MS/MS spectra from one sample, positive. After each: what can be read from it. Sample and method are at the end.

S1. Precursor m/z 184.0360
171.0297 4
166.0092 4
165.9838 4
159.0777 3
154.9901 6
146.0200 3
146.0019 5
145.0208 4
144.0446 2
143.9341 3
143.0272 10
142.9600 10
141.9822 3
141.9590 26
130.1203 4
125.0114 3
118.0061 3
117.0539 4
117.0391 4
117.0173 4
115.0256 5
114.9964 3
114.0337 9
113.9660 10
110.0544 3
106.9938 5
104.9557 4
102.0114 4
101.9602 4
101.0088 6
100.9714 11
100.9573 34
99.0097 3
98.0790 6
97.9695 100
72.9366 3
Tentative composition C6H6N3O4+. Some main peaks are unassigned, so the spectrum may be mixed. Retention time: 2.5 min.

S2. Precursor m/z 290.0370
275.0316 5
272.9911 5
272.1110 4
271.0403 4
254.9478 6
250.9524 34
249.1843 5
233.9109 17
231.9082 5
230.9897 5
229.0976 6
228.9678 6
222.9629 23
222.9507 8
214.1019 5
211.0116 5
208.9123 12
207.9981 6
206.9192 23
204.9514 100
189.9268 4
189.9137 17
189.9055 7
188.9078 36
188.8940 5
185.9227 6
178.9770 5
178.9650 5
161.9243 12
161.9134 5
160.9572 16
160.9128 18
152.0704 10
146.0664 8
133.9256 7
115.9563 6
Likely inorganic or metal-containing ion. (p = 0.65). Retention time: 2.5 min.

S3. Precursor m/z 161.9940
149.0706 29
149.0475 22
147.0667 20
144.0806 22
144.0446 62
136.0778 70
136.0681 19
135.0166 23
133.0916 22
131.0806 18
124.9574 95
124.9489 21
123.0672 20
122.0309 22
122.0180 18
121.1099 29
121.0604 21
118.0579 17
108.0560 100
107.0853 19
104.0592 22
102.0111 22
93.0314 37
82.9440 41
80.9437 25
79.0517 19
Not annotated. Retention time: 2.5 min.

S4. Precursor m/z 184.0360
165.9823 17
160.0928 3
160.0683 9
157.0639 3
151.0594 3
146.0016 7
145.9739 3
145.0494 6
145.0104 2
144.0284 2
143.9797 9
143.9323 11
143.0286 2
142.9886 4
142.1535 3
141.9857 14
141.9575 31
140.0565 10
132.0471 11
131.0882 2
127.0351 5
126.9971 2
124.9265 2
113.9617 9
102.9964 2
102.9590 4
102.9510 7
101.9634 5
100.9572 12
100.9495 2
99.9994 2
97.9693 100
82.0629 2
Tentative composition C6H6N3O4+. Some main peaks are unassigned, so the spectrum may be mixed. Retention time: 2.5 min.

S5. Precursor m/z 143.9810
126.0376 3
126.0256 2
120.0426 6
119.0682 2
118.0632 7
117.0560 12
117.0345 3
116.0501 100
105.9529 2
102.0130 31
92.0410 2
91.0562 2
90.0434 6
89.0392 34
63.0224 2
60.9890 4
No annotation. Retention time: 2.5 min.

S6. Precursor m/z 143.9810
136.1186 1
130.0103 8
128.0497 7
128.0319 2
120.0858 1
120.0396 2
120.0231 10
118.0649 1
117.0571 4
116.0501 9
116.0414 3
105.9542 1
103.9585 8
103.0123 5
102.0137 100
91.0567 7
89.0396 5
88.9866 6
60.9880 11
No annotation. Retention time: 2.6 min.

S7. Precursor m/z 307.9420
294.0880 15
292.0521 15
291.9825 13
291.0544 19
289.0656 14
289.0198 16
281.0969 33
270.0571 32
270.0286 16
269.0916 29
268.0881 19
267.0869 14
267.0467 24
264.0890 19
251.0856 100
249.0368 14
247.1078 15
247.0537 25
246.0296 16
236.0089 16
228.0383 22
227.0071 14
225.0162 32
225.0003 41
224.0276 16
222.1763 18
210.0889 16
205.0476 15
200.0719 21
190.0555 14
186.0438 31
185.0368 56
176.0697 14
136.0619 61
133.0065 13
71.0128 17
Fragments with one fitting formula: 71.0128 C3H3O2+. Retention time: 2.6 min.

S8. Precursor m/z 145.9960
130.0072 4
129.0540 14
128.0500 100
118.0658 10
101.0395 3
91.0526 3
Unassigned. Retention time: 2.6 min.

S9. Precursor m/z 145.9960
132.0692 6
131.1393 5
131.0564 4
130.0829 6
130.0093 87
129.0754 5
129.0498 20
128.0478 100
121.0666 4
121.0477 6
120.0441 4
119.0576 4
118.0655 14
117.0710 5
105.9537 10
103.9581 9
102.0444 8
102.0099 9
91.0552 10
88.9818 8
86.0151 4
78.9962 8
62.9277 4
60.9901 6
Unassigned. Retention time: 2.6 min.

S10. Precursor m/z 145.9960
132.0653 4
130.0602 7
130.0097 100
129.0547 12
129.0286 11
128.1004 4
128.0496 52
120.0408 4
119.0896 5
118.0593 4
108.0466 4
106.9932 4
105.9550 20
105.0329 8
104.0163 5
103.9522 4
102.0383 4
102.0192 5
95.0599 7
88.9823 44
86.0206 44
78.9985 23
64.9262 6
Unknown. Retention time: 2.6 min.

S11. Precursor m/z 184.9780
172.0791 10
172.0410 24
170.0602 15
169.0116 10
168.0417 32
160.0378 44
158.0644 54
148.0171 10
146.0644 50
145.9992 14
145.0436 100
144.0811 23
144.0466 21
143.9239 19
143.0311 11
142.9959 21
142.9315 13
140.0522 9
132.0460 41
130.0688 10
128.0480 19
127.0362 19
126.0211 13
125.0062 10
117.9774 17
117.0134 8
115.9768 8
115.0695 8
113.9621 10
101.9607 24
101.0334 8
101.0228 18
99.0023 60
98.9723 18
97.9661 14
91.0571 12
Neutral losses: C3H6 to 142.9315. Retention time: 2.6 min.

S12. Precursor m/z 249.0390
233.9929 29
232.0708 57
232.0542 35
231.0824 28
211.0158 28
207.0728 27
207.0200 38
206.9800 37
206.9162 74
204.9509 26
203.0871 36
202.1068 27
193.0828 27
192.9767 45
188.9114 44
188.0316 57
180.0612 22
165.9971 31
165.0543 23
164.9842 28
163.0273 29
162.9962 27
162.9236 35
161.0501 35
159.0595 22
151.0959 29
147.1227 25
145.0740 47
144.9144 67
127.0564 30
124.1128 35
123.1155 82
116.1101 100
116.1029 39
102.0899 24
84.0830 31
Neutral losses: C4H8 to 192.9767. Retention time: 2.7 min.

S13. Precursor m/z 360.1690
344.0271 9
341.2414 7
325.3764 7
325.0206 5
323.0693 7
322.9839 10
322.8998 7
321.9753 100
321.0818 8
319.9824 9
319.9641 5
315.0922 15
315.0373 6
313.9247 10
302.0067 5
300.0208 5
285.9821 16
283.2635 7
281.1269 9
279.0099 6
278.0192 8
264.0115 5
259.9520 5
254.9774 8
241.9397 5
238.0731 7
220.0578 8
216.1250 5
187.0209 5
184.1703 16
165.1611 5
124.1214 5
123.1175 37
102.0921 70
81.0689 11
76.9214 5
Fragments with one fitting formula: 123.1175 C9H15+, 102.0921 C5H12NO+. Retention time: 2.7 min.

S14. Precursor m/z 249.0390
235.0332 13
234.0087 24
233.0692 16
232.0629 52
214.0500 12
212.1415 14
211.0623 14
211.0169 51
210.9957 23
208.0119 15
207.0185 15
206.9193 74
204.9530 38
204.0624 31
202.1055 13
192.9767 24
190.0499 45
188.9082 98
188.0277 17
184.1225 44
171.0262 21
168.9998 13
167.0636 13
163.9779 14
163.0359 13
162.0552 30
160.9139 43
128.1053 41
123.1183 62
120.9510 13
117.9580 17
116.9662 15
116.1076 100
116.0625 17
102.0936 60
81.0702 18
Neutral losses: C4H8 to 192.9767. Fragments with one fitting formula: 81.0702 C6H9+. Retention time: 2.7 min.

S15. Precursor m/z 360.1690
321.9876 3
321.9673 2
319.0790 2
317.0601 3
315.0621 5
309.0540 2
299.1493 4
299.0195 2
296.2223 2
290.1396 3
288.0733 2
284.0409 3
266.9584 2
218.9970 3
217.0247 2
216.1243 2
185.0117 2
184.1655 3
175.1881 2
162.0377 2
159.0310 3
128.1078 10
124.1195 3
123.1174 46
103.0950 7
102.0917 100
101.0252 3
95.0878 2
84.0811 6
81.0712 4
Fragments with one fitting formula: 128.1078 C7H14NO+, 123.1174 C9H15+, 102.0917 C5H12NO+, 84.0811 C5H10N+. Retention time: 2.7 min.

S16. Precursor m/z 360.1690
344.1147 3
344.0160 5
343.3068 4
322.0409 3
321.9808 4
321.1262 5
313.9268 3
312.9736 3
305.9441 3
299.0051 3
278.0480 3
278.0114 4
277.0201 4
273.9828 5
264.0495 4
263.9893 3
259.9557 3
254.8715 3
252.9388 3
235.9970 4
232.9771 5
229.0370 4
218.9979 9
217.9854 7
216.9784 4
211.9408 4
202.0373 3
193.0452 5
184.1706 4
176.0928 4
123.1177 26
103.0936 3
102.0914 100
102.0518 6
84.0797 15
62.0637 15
Fragments with one fitting formula: 123.1177 C9H15+, 102.0914 C5H12NO+. Retention time: 2.7 min.

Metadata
Organism: Lecanicillium psalliotae
Acquired on: Xevo TQ MS
Sample metadata: strain: H35; medium: brown rice
Project: L psaliote H35 pure compared on three substrates
Keywords: Hyperparasite fungi
